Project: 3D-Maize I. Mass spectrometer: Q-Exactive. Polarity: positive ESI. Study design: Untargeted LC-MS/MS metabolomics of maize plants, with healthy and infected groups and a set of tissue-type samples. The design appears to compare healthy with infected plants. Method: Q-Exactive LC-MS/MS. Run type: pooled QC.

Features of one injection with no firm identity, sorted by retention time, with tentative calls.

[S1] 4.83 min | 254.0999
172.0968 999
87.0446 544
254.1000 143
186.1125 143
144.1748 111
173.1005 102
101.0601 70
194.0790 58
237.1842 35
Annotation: Fragment formulas: 186.1125 C9H16NO3+, 172.0968 C8H14NO3+, 101.0601 C5H9O2+, 87.0446 C4H7O2+. [M+Na]+ of C10H17NO5; best candidate, uncertain: 2-[acetyl(2-acetyloxyethyl)amino]ethyl acetate, CC(=O)OCCN(CCOC(C)=O)C(C)=O. Class: Carboxylic acids and derivatives. Confidence 0.64.
Possible structures for C10H17NO5 [M+Na]+ (probability): 2-[acetyl(2-acetyloxyethyl)amino]ethyl acetate, CC(=O)OCCN(CCOC(C)=O)C(C)=O, p=0.64; none of these, p=0.36

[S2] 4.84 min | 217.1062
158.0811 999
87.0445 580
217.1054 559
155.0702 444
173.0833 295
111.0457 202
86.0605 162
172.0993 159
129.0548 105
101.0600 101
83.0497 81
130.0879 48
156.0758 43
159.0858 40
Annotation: By mass alone: 158.0811 C7H12NO3+, 155.0702 C8H11O3+, 87.0445 C4H7O2+. No formula scored well. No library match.

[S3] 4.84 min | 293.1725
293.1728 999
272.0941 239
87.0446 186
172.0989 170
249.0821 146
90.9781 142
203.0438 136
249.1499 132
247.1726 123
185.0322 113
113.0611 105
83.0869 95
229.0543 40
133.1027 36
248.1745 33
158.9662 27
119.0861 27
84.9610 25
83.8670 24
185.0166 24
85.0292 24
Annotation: By mass alone: 87.0446 C4H7O2+. No formula scored well. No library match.

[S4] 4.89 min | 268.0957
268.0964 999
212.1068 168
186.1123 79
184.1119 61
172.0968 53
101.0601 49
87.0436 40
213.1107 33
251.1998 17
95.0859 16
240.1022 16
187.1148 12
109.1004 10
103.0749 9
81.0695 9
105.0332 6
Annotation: Ion formula probably C16H14NO3+. A better scan would help confirm this. Confidence 0.74.
Possible structures for C16H15NO4 [M+H-H2O]+ (probability): Coumarin 343, O=C(O)c1cc2cc3c4c(c2oc1=O)CCCN4CCC3, p=0.30; none of these, p=0.70

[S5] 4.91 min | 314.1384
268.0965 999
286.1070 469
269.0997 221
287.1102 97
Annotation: Losses from the precursor: C2H4 to 286.1070, C2H6O to 268.0965. The ion is C18H20NO4+.

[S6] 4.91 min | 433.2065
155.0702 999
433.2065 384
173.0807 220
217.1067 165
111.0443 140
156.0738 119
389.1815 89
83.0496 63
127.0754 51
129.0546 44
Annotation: [M+H]+ of C20H32O10; best candidate, uncertain: 1,4,7,14,17,20-hexaoxacyclohexacosane-8,13,21,26-tetrone, O=C1CCCCC(=O)OCCOCCOC(=O)CCCCC(=O)OCCOCCO1. Class: Carboxylic acids and derivatives. Confidence 0.67.
Possible structures for C20H32O10 [M+H]+ (probability): 1,4,7,14,17,20-hexaoxacyclohexacosane-8,13,21,26-tetrone, O=C1CCCCC(=O)OCCOCCOC(=O)CCCCC(=O)OCCOCCO1, p=0.67; none of these, p=0.33

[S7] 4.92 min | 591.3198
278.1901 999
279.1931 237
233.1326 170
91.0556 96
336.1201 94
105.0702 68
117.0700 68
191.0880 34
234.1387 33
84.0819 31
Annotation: By mass alone: 117.0700 C9H9+, 105.0702 C8H9+. No formula scored well. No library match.

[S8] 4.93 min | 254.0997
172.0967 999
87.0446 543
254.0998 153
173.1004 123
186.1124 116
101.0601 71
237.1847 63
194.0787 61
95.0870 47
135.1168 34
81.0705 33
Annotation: Fragment formulas: 172.0967 C8H14NO3+, 87.0446 C4H7O2+. [M+Na]+ of C10H17NO5; best candidate, uncertain: 2-[acetyl(2-acetyloxyethyl)amino]ethyl acetate, CC(=O)OCCN(CCOC(C)=O)C(C)=O. Confidence 0.63.
Possible structures for C10H17NO5 [M+Na]+ (probability): 2-[acetyl(2-acetyloxyethyl)amino]ethyl acetate, CC(=O)OCCN(CCOC(C)=O)C(C)=O, p=0.63; none of these, p=0.37

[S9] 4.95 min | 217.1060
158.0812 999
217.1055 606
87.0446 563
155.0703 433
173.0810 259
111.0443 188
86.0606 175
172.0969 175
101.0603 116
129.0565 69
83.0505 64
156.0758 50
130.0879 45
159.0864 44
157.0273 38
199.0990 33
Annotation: Ion formula probably C9H14N4NaO+. The call may need more than this one scan.

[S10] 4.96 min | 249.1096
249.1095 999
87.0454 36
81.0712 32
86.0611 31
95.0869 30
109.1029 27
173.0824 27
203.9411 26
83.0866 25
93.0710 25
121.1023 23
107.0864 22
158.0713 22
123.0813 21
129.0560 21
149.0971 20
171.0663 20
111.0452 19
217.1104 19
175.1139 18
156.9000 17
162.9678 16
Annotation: Ion formula probably C12H18NaO4+. A better scan would help confirm this.

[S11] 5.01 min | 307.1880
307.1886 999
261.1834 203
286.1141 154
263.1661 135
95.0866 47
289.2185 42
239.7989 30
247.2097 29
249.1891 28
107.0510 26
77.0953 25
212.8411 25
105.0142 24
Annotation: Losses from the precursor: CH2O2 to 261.1834. Ion formula probably C16H28NaO4+. A better scan would help confirm this.

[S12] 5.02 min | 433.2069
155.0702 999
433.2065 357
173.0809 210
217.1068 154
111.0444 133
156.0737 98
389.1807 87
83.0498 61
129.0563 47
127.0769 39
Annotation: Main product ions: 217.1068 C10H17O5+, 173.0809 C8H13O4+, 155.0702 C8H11O3+. [M+H]+ of C20H32O10; best candidate, uncertain: 1,4,7,14,17,20-hexaoxacyclohexacosane-8,13,21,26-tetrone, O=C1CCCCC(=O)OCCOCCOC(=O)CCCCC(=O)OCCOCCO1. Class: Carboxylic acids and derivatives. Confidence 0.67.
Possible structures for C20H32O10 [M+H]+ (probability): 1,4,7,14,17,20-hexaoxacyclohexacosane-8,13,21,26-tetrone, O=C1CCCCC(=O)OCCOCCOC(=O)CCCCC(=O)OCCOCCO1, p=0.67; none of these, p=0.33

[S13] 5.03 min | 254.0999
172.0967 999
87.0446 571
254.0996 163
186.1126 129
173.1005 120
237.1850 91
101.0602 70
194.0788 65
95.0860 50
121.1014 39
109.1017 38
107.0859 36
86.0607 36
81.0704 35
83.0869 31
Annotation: Peaks explained: 172.0967 C8H14NO3+, 87.0446 C4H7O2+. [M+Na]+ of C10H17NO5; best candidate, uncertain: 2-[acetyl(2-acetyloxyethyl)amino]ethyl acetate, CC(=O)OCCN(CCOC(C)=O)C(C)=O. Confidence 0.62.
Possible structures for C10H17NO5 [M+Na]+ (probability): 2-[acetyl(2-acetyloxyethyl)amino]ethyl acetate, CC(=O)OCCN(CCOC(C)=O)C(C)=O, p=0.62; none of these, p=0.38

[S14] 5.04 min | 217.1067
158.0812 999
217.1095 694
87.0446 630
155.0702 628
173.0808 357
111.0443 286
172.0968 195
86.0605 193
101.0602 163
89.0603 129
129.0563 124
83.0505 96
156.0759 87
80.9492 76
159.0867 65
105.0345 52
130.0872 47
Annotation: By mass alone: 158.0812 C7H12NO3+, 155.0702 C8H11O3+, 87.0446 C4H7O2+. No formula scored well. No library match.

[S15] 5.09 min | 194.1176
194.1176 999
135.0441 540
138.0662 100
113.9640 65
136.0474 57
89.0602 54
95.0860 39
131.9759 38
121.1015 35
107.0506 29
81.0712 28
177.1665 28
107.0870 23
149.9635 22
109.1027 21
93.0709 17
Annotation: Losses from the precursor: C3H9N to 135.0441. The ion is C11H16NO2+. A better scan would help confirm this. Confidence 0.95.

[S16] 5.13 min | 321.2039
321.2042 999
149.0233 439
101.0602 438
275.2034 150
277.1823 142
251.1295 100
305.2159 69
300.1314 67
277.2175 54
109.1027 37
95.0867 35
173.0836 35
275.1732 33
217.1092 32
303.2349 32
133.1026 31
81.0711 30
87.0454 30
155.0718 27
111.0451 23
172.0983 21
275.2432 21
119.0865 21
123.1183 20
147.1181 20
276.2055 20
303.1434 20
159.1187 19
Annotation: By mass alone: 101.0602 C5H9O2+. No formula scored well. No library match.

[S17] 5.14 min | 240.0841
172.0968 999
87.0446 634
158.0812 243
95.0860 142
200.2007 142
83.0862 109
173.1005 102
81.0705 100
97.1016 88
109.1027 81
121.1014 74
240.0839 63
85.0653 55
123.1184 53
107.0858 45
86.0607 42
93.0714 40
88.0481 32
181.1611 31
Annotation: C9H15NNaO5+; most likely C9H15NO5 as [M+Na]+. No structure assigned. Class: Carboxylic acids and derivatives. Another ion of the same compound would help confirm this. Confidence 0.87.

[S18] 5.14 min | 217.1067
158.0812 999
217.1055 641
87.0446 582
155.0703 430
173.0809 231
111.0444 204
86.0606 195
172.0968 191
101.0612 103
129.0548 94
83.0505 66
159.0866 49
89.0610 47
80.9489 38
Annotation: Ion formula probably C9H14N4NaO+. The call may need more than this one scan.

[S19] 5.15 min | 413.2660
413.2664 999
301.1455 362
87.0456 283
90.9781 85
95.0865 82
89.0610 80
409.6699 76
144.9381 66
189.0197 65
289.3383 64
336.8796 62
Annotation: Ion formula probably C24H38NaO4+.
